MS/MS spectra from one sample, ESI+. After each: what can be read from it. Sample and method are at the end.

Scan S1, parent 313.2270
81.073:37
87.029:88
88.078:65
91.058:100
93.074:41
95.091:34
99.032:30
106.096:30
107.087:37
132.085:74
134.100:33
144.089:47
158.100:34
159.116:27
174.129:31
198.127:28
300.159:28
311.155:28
Fragments with one fitting formula: 174.129 C12H16N+, 107.087 C8H11+. No confident formula. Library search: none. Elutes at 742 s.

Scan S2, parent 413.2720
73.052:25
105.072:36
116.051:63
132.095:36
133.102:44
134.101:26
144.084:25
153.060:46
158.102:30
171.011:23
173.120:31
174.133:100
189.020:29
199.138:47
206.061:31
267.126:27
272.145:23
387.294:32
Fragments with one fitting formula: 133.102 C10H13+. No confident formula. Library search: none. Elutes at 762 s.

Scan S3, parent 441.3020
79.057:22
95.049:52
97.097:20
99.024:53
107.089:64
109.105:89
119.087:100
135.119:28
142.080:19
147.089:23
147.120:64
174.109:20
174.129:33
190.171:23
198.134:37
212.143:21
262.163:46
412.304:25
Tentatively Maxacalcitol, C=C1C(=CC=C2CCCC3(C)C2CCC3C(C)OCCC(C)(C)O)CC(O)CC1O (C26H42O4, [M+Na]+). Some main peaks are unassigned, so the spectrum may be mixed. Elutes at 810 s.

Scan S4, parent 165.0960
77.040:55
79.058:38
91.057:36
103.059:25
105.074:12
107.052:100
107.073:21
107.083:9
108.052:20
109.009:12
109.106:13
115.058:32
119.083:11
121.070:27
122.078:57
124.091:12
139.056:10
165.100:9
Mass differences fit C2H4O2 to 105.074. No confident formula. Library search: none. Elutes at 822 s.

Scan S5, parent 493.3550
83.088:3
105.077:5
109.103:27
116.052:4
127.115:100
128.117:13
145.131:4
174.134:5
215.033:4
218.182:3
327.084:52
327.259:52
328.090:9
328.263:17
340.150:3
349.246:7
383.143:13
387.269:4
Best ion formula, uncertain: C27H50NaO6+. Some main peaks are unassigned, so the spectrum may be mixed. Elutes at 832 s.

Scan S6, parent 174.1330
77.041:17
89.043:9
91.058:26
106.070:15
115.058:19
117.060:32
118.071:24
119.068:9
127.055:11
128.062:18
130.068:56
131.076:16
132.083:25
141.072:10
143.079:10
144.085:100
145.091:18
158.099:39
Mass differences fit C4H8 to 118.071, C3H9N to 115.058, C5H8 to 106.070. No confident formula. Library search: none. Elutes at 837 s.

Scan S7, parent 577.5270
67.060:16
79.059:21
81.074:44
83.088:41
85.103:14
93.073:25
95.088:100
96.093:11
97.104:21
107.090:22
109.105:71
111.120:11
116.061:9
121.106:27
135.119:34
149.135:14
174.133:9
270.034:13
No confident formula. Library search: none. Elutes at 840 s.

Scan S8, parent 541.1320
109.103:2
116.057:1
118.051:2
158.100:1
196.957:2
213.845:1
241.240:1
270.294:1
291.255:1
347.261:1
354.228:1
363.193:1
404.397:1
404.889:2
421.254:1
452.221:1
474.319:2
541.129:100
Fragments with one fitting formula: 118.051 C4H8NO3+, 109.103 C8H13+. No confident formula. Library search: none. Elutes at 955 s.

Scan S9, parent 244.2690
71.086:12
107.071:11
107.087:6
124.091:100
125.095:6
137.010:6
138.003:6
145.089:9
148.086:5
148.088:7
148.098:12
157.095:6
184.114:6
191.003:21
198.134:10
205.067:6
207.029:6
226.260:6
No confident formula. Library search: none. Elutes at 980 s.

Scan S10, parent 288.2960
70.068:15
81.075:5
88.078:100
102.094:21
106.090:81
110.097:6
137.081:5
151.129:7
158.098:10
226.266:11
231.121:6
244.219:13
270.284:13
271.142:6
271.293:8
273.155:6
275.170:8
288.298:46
Mass differences fit H2O to 270.284. No confident formula. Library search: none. Elutes at 1012 s.

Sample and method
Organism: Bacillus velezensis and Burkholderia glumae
Acquired on: Xevo G2 Q-Tof
Preparation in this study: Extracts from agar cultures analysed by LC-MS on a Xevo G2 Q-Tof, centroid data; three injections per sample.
Run details: setting: co-culture zone, B. velezensis side; treatment: co-culture with B. glumae
Data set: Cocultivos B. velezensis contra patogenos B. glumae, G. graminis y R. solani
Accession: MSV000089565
